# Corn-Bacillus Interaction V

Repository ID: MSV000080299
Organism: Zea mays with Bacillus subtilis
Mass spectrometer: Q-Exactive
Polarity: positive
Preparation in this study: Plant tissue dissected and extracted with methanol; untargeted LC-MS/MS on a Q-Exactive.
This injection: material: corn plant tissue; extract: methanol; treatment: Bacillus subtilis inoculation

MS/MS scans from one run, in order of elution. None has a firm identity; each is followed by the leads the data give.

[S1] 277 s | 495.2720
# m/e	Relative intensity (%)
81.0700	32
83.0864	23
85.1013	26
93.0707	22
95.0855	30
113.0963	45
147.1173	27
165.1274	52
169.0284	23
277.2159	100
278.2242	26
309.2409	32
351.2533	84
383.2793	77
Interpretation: By mass alone: 165.1274 C11H17O+, 147.1173 C11H15+, 113.0963 C7H13O+, 95.0855 C7H11+, 85.1013 C6H13+, 81.0700 C6H9+.

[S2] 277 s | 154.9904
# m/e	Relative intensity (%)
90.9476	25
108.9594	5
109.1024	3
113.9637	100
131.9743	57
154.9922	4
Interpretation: Reads as inorganic or metal-containing ion. Estimated probability 0.80.

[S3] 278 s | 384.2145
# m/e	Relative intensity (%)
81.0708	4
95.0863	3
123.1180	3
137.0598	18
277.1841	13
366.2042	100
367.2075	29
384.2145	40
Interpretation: Peaks explained: 366.2042 C21H29NNaO3+, 137.0598 C8H9O2+. Likely formula C21H31NO4 ([M+Na]+, ion C21H31NNaO4+). Estimated probability 0.77.

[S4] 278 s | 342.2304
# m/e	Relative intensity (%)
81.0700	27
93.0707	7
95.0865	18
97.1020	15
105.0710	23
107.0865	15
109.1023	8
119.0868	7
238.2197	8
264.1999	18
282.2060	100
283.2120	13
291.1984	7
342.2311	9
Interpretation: By mass alone: 81.0700 C6H9+.

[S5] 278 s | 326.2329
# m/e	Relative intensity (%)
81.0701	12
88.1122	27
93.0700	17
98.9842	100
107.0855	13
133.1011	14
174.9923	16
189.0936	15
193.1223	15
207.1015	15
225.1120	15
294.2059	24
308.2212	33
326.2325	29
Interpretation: Peaks explained: 308.2212 C18H30NO3+, 294.2059 C17H28NO3+, 93.0700 C7H9+, 88.1122 C5H14N+. Likely formula C18H31NO4 ([M+H]+, ion C18H32NO4+). Estimated probability 0.81.

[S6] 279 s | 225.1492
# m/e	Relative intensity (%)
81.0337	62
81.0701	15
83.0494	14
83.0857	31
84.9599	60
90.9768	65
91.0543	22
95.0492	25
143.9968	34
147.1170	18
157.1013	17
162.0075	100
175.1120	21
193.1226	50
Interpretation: Peaks explained: 193.1226 C12H17O2+, 81.0337 C5H5O+. Likely formula C13H20O3 ([M+H]+, ion C13H21O3+). Estimated probability 0.81.
Ranked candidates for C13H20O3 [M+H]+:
- 38% methyl 8-(furan-2-yl)octanoate, COC(=O)CCCCCCCc1ccco1
- 62% not listed

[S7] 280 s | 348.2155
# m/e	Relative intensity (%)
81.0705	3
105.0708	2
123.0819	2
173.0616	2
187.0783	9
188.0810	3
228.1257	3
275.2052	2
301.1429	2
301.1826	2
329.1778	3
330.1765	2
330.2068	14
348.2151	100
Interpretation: Best ion formula, uncertain: C20H30NO4+. This scan alone may not settle the call.

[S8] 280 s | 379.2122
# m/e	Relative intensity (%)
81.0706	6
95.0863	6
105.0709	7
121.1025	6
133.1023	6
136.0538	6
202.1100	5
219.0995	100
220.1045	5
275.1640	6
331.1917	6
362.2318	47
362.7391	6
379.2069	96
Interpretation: By mass alone: 95.0863 C7H11+, 81.0706 C6H9+.

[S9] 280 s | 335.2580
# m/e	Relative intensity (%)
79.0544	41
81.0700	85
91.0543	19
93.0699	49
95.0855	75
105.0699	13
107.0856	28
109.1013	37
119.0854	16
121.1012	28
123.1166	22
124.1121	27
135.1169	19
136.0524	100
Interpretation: By mass alone: 124.1121 C8H14N+, 121.1012 C9H13+, 109.1013 C8H13+, 107.0856 C8H11+, 95.0855 C7H11+, 93.0699 C7H9+, 81.0700 C6H9+, 79.0544 C6H7+.

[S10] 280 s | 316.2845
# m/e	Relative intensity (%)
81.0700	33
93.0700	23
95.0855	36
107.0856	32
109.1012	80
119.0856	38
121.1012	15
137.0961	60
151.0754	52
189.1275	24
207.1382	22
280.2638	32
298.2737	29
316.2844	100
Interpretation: Fragment formulas: 137.0961 C9H13O+, 109.1012 C8H13+. Likely formula C18H37NO3 ([M+H]+, ion C18H38NO3+). Estimated probability 0.89.

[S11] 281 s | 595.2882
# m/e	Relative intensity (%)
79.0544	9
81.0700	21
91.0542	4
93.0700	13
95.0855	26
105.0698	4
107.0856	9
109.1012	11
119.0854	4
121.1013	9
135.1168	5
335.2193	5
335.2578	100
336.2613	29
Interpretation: Probably LPI 18:3, C27H47O12P, as [M+H]+. Estimated probability 0.72.

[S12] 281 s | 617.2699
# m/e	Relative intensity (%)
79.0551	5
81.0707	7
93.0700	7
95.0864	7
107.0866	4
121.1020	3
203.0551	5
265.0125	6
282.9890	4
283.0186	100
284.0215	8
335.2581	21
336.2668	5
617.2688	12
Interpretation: Fragment formulas: 335.2581 C21H35O3+, 283.0186 C6H13NaO9P+, 93.0700 C7H9+. A weak lead: LPI 18:3, C27H47O12P, [M+Na]+. Estimated probability 0.65.

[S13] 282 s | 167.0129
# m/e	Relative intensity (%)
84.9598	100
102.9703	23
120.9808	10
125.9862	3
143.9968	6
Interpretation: Reads as inorganic or metal-containing ion. Estimated probability 0.80.

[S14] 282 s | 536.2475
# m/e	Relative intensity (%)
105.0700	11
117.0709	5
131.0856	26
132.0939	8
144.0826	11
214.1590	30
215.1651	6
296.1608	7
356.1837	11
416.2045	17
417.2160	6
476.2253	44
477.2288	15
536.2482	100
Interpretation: Neutral losses: C2H4O2 to 476.2253, C6H12O6 to 356.1837. By mass alone: 131.0856 C10H11+, 105.0700 C8H9+.

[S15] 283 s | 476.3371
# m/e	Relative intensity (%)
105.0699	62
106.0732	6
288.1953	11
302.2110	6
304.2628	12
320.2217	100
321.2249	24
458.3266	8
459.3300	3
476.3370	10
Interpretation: Best ion formula, uncertain: C28H46NO5+. This scan alone may not settle the call. Estimated probability 0.85.

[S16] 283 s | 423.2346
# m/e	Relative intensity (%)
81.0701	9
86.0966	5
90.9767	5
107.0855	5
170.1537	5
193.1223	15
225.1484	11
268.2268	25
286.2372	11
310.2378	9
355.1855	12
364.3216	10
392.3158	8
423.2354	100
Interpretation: By mass alone: 107.0855 C8H11+, 86.0966 C5H12N+, 81.0701 C6H9+.

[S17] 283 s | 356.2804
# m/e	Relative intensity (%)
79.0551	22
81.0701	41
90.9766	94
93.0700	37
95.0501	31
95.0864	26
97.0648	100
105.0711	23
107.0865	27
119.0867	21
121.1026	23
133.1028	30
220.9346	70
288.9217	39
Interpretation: Best ion formula, uncertain: C20H38NO4+. This scan alone may not settle the call.

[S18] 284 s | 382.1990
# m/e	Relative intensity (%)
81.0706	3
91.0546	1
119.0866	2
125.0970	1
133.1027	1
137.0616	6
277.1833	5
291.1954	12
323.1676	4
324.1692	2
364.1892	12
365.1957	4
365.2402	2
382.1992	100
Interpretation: Best ion formula, uncertain: C18H33KNO5+. Another ion of the same compound would help confirm this. Estimated probability 0.57.

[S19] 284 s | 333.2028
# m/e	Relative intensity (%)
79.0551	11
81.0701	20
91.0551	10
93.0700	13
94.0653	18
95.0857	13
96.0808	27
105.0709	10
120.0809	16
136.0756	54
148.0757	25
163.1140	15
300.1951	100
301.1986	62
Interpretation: By mass alone: 120.0809 C8H10N+, 96.0808 C6H10N+, 95.0857 C7H11+, 94.0653 C6H8N+, 93.0700 C7H9+, 81.0701 C6H9+.

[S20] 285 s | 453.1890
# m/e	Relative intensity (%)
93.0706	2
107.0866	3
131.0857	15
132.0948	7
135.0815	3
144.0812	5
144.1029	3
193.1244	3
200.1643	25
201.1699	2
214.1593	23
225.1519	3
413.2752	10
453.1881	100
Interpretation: Best ion formula, uncertain: C24H30NaO7+. Another ion of the same compound would help confirm this.

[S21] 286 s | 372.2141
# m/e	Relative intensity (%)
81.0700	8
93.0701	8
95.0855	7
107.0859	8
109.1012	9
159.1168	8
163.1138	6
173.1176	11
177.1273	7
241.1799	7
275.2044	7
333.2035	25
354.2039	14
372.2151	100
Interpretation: Likely formula C20H31NO4 ([M+Na]+, ion C20H31NNaO4+). Another ion of the same compound would help confirm this. Estimated probability 0.89.

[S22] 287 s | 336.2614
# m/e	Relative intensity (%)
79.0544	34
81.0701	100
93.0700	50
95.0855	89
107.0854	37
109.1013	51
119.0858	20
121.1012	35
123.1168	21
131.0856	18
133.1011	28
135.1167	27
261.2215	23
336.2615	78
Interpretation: Likely formula C21H34O3 ([M+H]+, ion C21H35O3+). What was isolated is the M+1 isotope of that ion. Estimated probability 0.71.

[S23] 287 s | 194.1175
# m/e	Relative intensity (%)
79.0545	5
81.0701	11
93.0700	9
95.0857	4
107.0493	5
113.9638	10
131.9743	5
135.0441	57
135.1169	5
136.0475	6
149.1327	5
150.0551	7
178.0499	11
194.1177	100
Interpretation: Fragments: 135.0441 C8H7O2+, 93.0700 C7H9+, 81.0701 C6H9+. Best ion formula, uncertain: C11H16NO2+. Estimated probability 0.79.

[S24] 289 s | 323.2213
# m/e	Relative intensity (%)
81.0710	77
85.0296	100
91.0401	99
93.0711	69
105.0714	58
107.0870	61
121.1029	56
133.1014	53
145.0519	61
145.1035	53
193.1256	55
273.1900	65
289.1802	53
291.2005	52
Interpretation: The ion is C19H31O4+. This scan alone may not settle the call. Some main peaks are unassigned, so the spectrum may be mixed.

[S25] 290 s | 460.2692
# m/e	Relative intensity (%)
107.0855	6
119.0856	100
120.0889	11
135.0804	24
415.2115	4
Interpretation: Likely formula C26H34O6 ([M+NH4]+, ion C26H38NO6+). This scan alone may not settle the call. Estimated probability 0.71.

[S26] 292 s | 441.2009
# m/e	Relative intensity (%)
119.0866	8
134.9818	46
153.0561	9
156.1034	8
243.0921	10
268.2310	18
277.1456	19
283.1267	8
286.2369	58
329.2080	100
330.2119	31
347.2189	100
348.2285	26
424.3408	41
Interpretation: Unassigned.

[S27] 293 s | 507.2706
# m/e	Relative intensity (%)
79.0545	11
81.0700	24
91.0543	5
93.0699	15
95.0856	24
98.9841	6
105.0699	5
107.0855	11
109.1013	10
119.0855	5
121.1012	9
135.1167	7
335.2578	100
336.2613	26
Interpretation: Peaks explained: 335.2578 C21H35O3+, 95.0856 C7H11+, 81.0700 C6H9+. A weak lead: LPG 18:3, C24H43O9P, [M+H]+. Estimated probability 0.60.

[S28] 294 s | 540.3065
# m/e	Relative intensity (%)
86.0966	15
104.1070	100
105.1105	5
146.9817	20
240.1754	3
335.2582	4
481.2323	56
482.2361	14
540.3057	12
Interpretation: Fragments: 481.2323 C23H39NaO7P+, 146.9817 C2H5NaO4P+, 104.1070 C5H14NO+. Likely formula C26H48NO7P ([M+Na]+, ion C26H48NNaO7P+). Class: Glycerophospholipids. Estimated probability 0.99.

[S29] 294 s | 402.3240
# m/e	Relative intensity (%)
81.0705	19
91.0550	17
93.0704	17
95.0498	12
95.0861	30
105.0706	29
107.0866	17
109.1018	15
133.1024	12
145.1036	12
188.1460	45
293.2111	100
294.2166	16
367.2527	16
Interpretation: By mass alone: 109.1018 C8H13+, 95.0861 C7H11+, 95.0498 C6H7O+, 93.0704 C7H9+, 81.0705 C6H9+.
